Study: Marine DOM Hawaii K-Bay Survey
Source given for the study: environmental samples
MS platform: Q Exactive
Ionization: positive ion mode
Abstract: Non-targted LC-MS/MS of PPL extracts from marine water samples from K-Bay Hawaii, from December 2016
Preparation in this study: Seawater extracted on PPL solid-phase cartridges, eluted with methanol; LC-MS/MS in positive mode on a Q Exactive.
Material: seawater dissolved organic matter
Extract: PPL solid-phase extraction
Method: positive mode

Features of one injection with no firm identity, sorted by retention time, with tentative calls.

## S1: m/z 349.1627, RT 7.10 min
95.0856 3 C7H11+
119.0855 3 C9H11+
123.0804 3 C8H11O+
151.0756 2 C9H11O2+ loss of C10H14O4
167.0704 3 C9H11O3+ loss of C10H14O3
305.1725 2
309.0617 4
331.1535 3 C19H23O5+ loss of H2O
333.1683 3
349.1624 100 C19H25O6+ precursor
Call: Best ion formula, uncertain: C19H25O6+. This scan alone may not settle the call.

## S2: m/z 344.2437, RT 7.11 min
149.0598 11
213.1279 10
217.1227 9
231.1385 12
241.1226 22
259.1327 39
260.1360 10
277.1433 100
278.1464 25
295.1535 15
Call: Formula: undetermined. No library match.

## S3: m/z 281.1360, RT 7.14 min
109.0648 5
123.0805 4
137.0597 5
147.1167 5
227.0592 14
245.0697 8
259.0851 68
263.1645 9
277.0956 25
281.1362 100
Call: Composition C13H22NaO5+; not identified further. Another ion of the same compound would help confirm this.

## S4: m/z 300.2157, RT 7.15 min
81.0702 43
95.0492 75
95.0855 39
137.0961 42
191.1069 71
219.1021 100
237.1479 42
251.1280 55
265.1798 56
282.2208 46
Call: Precursor loses H2O + NH3 to 265.1798. Small ions: 95.0855 C7H11+, 81.0702 C6H9+. Formula: undetermined. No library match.

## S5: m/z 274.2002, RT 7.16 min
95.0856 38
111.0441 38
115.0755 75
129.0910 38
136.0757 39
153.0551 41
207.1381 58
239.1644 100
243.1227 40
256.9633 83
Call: Precursor loses H2O + NH3 to 239.1644. Small ions: 95.0856 C7H11+. Formula: undetermined. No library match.

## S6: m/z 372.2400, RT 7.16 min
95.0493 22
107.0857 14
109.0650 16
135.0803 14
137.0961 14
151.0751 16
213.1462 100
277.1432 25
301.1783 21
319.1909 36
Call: Small ions: 109.0650 C7H9O+, 107.0857 C8H11+, 95.0493 C6H7O+. Formula: undetermined. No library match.

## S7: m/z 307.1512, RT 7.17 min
101.0597 5 C5H9O2+
107.0857 3 C8H11+
133.1012 3 C10H13+ loss of C5H11NaO5
151.0751 4 C9H11O2+ loss of C6H13NaO3
187.1115 3 C13H15O+ loss of C2H9NaO4
267.1196 4 C12H20NaO5+ loss of C3H4
275.0891 3
289.1431 3
289.1794 5
307.1510 100 C15H24NaO5+ precursor
Call: Best ion formula, uncertain: C15H24NaO5+.

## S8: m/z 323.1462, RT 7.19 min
95.0493 2 C6H7O+
95.0857 2 C7H11+
133.1013 2 C10H13+ loss of C5H11NaO6
139.0752 2 C8H11O2+ loss of C7H13NaO4
151.0756 2 C9H11O2+ loss of C6H13NaO4
287.1639 2
305.1736 4
306.1753 2
307.1535 2
323.1465 100 C15H24NaO6+ precursor
Call: Composition C15H24NaO6+; not identified further. Another ion of the same compound would help confirm this.

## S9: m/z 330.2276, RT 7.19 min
81.0700 36 C6H9+
95.0857 52 C7H11+
109.1013 44 C8H13+
121.1012 35 C9H13+
123.0803 35 C8H11O+
137.0964 36 C9H13O+ loss of C8H19NO4
259.1689 40 C17H23O2+ loss of H9NO3
277.1794 96 C17H25O3+ loss of 2 H2O + NH3
285.1842 34
313.1790 100
Call: C17H32NO5+; most likely C17H28O5 as [M+NH4]+. No structure assigned.

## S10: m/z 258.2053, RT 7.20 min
109.1012 24 C8H13+ loss of C6H15NO3
111.0441 72 C6H7O2+ loss of C8H21NO
121.1012 27 C9H13+ loss of C5H15NO3
153.1275 27 C10H17O+ loss of C4H11NO2
163.1119 81 C11H15O+ loss of C3H13NO2
181.1224 94 C11H17O2+ loss of C3H11NO
191.1067 100
209.1174 48
223.1330 33
227.1280 76
Call: Best ion formula, uncertain: C14H28NO3+.

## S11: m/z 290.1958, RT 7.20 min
81.0702 72 C6H9+
95.0856 94 C7H11+ loss of C7H17NO5
113.0961 80 C7H13O+ loss of C7H15NO4
115.0754 65 C6H11O2+ loss of C8H17NO3
137.0961 47 C9H13O+ loss of C5H15NO4
159.1164 59 C12H15+ loss of C2H13NO5
177.1275 100 C12H17O+ loss of C2H11NO4
195.1371 48 C12H19O2+ loss of C2H9NO3
209.1535 81 C13H21O2+ loss of CH7NO3
245.1538 47
Call: Best ion formula, uncertain: C14H28NO5+.

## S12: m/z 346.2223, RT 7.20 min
93.0700 50 C7H9+
95.0856 57 C7H11+
119.0857 69 C9H11+
123.0802 55 C8H11O+
133.1013 52 C10H13+
137.0961 59 C9H13O+
219.1018 80
251.1272 77 C14H19O4+ loss of C3H13NO2
301.1791 65
329.1747 100
Call: Best ion formula, uncertain: C17H32NO6+. The call may need more than this one scan.

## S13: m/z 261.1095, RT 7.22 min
107.0855 13 C8H11+ loss of C5H7NaO4
125.0961 18 C8H13O+ loss of C5H5NaO3
135.0803 13 C9H11O+ loss of C4H7NaO3
153.0910 100 C9H13O2+ loss of C4H5NaO2
167.1067 9 C10H15O2+ loss of C3H3NaO2
181.0859 56 C10H13O3+ loss of C3H5NaO
185.1172 6 C10H17O3+ loss of C3HNaO
199.0964 40 C10H15O4+ loss of C3H3Na
213.1121 54 C11H17O4+ loss of C2HNa
261.1094 28 C13H18NaO4+ precursor
Call: Best ion formula, uncertain: C13H18NaO4+. Another ion of the same compound would help confirm this.

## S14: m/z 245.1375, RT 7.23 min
93.0699 9 C7H9+ loss of C5H12O5
107.0856 20 C8H11+ loss of C4H10O5
125.0961 31 C8H13O+ loss of C4H8O4
135.0804 16 C9H11O+ loss of C3H10O4
153.0911 100 C9H13O2+ loss of C3H8O3
154.0944 13
179.1067 15 C11H15O2+ loss of CH6O3
181.0860 34 C10H13O3+ loss of C2H8O2
199.0964 22 C10H15O4+ loss of C2H6O
213.1122 7 C11H17O4+ loss of CH4O
Call: C12H21O5+; most likely C12H20O5 as [M+H]+. No structure assigned.

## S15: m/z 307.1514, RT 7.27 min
81.0702 4 C6H9+
99.0805 7 C6H11O+
101.0598 14 C5H9O2+
107.0855 6 C8H11+
115.0755 8 C6H11O2+ loss of C9H13NaO3
157.1225 13 C9H17O2+ loss of C6H7NaO3
251.0278 6
267.1195 6 C12H20NaO5+ loss of C3H4
291.2164 7
307.1519 100 C15H24NaO5+ precursor
Call: Best ion formula, uncertain: C15H24NaO5+.

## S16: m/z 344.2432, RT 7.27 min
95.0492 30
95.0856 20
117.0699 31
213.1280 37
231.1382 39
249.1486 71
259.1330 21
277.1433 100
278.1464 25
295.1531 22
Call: Small ions: 117.0699 C9H9+, 95.0856 C7H11+. Formula: undetermined. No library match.

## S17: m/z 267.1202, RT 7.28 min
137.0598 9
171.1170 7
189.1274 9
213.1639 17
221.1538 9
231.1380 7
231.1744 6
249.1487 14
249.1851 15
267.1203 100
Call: C12H20NaO5+; most likely C12H20O5 as [M+Na]+. No structure assigned.

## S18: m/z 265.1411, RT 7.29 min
87.0442 7 C4H7O2+ loss of C9H15NaO2
93.0699 3 C7H9+ loss of C6H13NaO4
95.0493 2 C6H7O+ loss of C7H15NaO3
109.0650 4 C7H9O+ loss of C6H13NaO3
111.0440 3 C6H7O2+ loss of C7H15NaO2
135.0806 2 C9H11O+ loss of C4H11NaO3
137.0598 10 C8H9O2+ loss of C5H13NaO2
247.1320 3 C13H20NaO3+ loss of H2O
247.1703 4
265.1410 100 C13H22NaO4+ precursor
Call: Best ion formula, uncertain: C13H22NaO4+. May be an in-source fragment.

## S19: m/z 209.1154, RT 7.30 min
83.0494 24 C5H7O+ loss of C5H11NaO2
93.0700 22 C7H9+ loss of C3H9NaO3
107.0856 24 C8H11+ loss of C2H7NaO3
111.0441 33 C6H7O2+ loss of C4H11NaO
123.0804 27 C8H11O+ loss of C2H7NaO2
131.0856 27 C10H11+ loss of H7NaO3
163.1120 22
173.1326 26
191.1432 27
209.1155 100 C10H18NaO3+ precursor
Call: Best ion formula, uncertain: C10H18NaO3+. The call may need more than this one scan.

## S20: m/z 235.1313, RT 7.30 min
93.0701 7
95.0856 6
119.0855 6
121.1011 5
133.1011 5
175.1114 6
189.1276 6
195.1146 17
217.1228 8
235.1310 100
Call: Precursor loses C2H4O2 to 175.1114. Small ions: 133.1011 C10H13+, 121.1011 C9H13+, 119.0855 C9H11+, 95.0856 C7H11+, 93.0701 C7H9+. Formula: undetermined. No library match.

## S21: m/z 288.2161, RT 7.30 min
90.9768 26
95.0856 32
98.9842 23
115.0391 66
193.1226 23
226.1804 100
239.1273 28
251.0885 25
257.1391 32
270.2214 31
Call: Small ions: 115.0391 C5H7O3+, 95.0856 C7H11+. Formula: undetermined. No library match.

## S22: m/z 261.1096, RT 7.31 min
101.0598 4 C5H9O2+ loss of C8H9NaO2
111.0442 3 C6H7O2+ loss of C7H11NaO2
133.1012 3 C10H13+ loss of C3H5NaO4
153.0911 2 C9H13O2+ loss of C4H5NaO2
161.0960 2 C11H13O+ loss of C2H5NaO3
179.1067 5 C11H15O2+ loss of C2H3NaO2
187.0966 12 C9H15O4+ loss of C4H3Na
211.1327 2
245.1383 2
261.1096 100 C13H18NaO4+ precursor
Call: C13H18NaO4+; most likely C13H18O4 as [M+Na]+. No structure assigned. Another ion of the same compound would help confirm this.

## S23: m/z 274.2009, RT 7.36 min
111.0442 48 C6H7O2+ loss of C8H21NO2
115.0391 30 C5H7O3+ loss of C9H21NO
125.0598 91 C7H9O2+ loss of C7H19NO2
153.0548 100
157.0861 36 C8H13O3+ loss of C6H15NO
161.1328 28 C12H17+ loss of C2H11NO4
185.0807 37
198.1489 29 C11H20NO2+ loss of C3H8O2
207.1382 41 C13H19O2+ loss of CH9NO2
239.1644 70 C14H23O3+ loss of H2O + NH3
Call: Best ion formula, uncertain: C14H28NO4+. Another ion of the same compound would help confirm this.

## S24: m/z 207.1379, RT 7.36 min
84.9599 100
102.9703 19
119.0856 29 C9H11+ loss of C4H8O2
123.0805 22 C8H11O+ loss of C5H8O
125.9863 19
133.1012 17 C10H13+ loss of C3H6O2
143.9969 39
161.1326 62 C12H17+ loss of CH2O2
189.1275 19 C13H17O+ loss of H2O
207.1380 69 C13H19O2+ precursor
Call: Composition C13H19O2+; not identified further.

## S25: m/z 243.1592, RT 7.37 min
81.0701 11 C6H9+ loss of C7H14O4
161.1326 43 C12H17+ loss of CH6O4
163.1482 13 C12H19+ loss of CH4O4
179.1431 12 C12H19O+ loss of CH2O2 + H2O
180.1747 25
207.1380 100 C13H19O2+ loss of 2 H2O
208.1414 20
225.1486 18 C13H21O3+ loss of H2O
226.1803 82
243.1590 15 C13H23O4+ precursor
Call: C13H23O4+; most likely C13H22O4 as [M+H]+. No structure assigned.

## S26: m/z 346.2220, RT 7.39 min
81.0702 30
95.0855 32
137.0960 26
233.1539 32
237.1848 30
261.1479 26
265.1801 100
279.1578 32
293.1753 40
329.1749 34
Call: Small ions: 95.0855 C7H11+, 81.0702 C6H9+. Formula: undetermined. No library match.

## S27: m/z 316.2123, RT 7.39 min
229.1340 59
249.1486 100 C15H21O3+ loss of CH9NO2
250.1521 22
257.1289 24
263.1640 40 C16H23O3+ loss of 2 H2O + NH3
271.1447 29
281.1745 34 C16H25O4+ loss of H2O + NH3
289.1541 35
293.9671 41
299.1369 21
Call: Best ion formula, uncertain: C16H30NO5+.

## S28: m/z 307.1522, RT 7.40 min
101.0599 12 C5H9O2+
115.0755 3 C6H11O2+ loss of C9H13NaO3
145.1010 1 C11H13+ loss of C4H11NaO5
163.1330 2 C8H19O3+ loss of C7H5NaO2
173.0814 4 C8H13O4+ loss of C7H11NaO
266.1716 3
267.1201 8 C12H20NaO5+ loss of C3H4
289.1454 2
289.1791 1
307.1515 100 C15H24NaO5+ precursor
Call: Best ion formula, uncertain: C15H24NaO5+.

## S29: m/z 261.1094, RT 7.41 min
101.0599 2 C5H9O2+ loss of C8H9NaO2
111.0441 3 C6H7O2+ loss of C7H11NaO2
129.0547 1 C6H9O3+ loss of C7H9NaO
133.1012 2 C10H13+ loss of C3H5NaO4
151.1119 1 C10H15O+ loss of C3H3NaO3
179.1067 2 C11H15O2+ loss of C2H3NaO2
187.0966 12 C9H15O4+ loss of C4H3Na
212.1363 1
245.1382 1
261.1097 100 C13H18NaO4+ precursor
Call: Best ion formula, uncertain: C13H18NaO4+.

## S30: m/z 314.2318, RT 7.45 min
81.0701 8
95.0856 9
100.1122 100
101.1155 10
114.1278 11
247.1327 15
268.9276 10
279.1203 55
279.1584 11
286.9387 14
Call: Small ions: 114.1278 C7H16N+, 100.1122 C6H14N+, 95.0856 C7H11+, 81.0701 C6H9+. Formula: undetermined. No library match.

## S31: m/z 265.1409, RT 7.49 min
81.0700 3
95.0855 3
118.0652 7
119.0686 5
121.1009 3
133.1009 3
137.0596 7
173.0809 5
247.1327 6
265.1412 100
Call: Small ions: 121.1009 C9H13+, 118.0652 C8H8N+, 95.0855 C7H11+, 81.0700 C6H9+. Formula: undetermined. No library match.

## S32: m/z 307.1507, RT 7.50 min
89.0598 5 C4H9O2+
101.0598 4 C5H9O2+
107.0705 3 C4H11O3+
111.0441 4 C6H7O2+ loss of C9H17NaO3
145.1223 4 C8H17O2+ loss of C7H7NaO3
155.0705 4 C8H11O3+ loss of C7H13NaO2
163.1330 11 C8H19O3+ loss of C7H5NaO2
173.0810 19 C8H13O4+ loss of C7H11NaO
289.1795 4
307.1518 100 C15H24NaO5+ precursor
Call: Best ion formula, uncertain: C15H24NaO5+. This scan alone may not settle the call.

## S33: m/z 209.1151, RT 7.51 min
81.0701 14 C6H9+ loss of C4H9NaO3
93.0700 20 C7H9+ loss of C3H9NaO3
107.0855 17 C8H11+ loss of C2H7NaO3
111.0441 16 C6H7O2+ loss of C4H11NaO
133.1013 18 C10H13+ loss of H5NaO3
135.1169 16 C10H15+ loss of H3NaO3
149.0963 16 C10H13O+ loss of H5NaO2
149.1327 28
191.1432 15
209.1148 100 C10H18NaO3+ precursor
Call: C10H18NaO3+; most likely C10H18O3 as [M+Na]+. No structure assigned.

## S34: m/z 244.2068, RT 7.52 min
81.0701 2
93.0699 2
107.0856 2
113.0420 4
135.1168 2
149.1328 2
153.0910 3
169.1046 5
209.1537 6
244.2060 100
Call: Best ion formula, uncertain: C17H26N+.
